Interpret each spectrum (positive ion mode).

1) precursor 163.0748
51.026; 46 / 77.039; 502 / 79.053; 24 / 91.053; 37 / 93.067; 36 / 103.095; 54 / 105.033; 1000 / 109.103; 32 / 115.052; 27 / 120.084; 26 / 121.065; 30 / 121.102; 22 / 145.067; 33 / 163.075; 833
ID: Best ion formula, uncertain: C10H11O2+. May be an in-source fragment. Estimated probability 0.68. tR 30 s.
Fragment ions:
  77.039: C6H5+ (C4H6O2 lost)
  105.033: C7H5O+ (C3H6O lost)
  163.075: precursor

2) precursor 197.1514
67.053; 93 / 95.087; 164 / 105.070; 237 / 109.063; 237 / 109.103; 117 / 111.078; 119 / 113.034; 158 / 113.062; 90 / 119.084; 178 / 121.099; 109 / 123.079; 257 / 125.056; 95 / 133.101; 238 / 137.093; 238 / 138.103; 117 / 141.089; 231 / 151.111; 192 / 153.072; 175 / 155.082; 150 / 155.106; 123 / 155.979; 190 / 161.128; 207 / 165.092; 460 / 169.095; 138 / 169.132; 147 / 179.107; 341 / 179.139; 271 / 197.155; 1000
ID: Precursor loses C4H8 to 141.089. tR 30 s.

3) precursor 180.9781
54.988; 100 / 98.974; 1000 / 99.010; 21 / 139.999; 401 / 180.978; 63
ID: Reads as inorganic or metal-containing ion. Estimated probability 0.80. tR 14 s.

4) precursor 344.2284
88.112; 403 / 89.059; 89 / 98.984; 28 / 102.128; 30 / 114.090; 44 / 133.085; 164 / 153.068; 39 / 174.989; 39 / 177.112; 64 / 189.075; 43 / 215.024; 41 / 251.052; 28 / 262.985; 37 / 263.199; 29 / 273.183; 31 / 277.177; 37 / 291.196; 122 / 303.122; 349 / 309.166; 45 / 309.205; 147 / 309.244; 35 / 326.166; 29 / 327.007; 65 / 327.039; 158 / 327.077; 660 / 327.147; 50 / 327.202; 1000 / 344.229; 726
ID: Best ion formula, uncertain: C14H34NO8+. This spectrum alone may not be enough to confirm it. Estimated probability 0.66. tR 26 s.
Fragment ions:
  89.059: C4H9O2+
  133.085: C6H13O3+
  177.112: C8H17O4+
  189.075: C8H13O5+
  327.202: C14H31O8+ (NH3 lost)
  344.229: precursor

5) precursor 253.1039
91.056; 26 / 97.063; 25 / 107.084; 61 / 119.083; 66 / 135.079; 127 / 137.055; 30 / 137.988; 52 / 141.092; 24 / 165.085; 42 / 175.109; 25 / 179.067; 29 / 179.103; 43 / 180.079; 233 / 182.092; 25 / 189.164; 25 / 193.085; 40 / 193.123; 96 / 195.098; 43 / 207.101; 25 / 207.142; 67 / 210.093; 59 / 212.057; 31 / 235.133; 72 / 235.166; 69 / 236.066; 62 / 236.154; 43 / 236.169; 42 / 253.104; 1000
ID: Precursor loses C2H2O3 to 179.103. tR 25 s.

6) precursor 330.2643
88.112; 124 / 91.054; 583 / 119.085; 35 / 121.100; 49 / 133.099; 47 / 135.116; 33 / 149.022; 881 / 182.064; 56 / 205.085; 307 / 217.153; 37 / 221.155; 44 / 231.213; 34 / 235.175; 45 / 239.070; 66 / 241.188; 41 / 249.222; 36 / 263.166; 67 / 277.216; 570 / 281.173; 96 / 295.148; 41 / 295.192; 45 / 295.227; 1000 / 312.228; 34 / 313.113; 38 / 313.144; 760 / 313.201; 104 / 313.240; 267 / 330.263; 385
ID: Precursor loses H2O + NH3 to 295.227. Small ions: 91.054 C7H7+, 88.112 C5H14N+. tR 32 s.

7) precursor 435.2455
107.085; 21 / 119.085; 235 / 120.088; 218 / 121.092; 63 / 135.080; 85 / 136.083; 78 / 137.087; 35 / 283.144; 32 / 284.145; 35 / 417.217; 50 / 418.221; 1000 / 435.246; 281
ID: Small ions: 119.085 C9H11+. Formula candidates: C21H36N2NaO6+ 0.22. tR 36 s.

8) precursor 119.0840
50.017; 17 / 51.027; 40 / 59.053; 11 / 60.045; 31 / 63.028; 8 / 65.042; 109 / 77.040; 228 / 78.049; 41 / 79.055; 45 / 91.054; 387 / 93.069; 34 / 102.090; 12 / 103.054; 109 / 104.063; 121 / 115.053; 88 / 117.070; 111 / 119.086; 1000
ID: Small ions: 117.070 C9H9+, 103.054 C8H7+, 93.069 C7H9+, 91.054 C7H7+, 79.055 C6H7+. tR 35 s.

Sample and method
Run type: pooled QC
Method: QTOF positive mode
Title: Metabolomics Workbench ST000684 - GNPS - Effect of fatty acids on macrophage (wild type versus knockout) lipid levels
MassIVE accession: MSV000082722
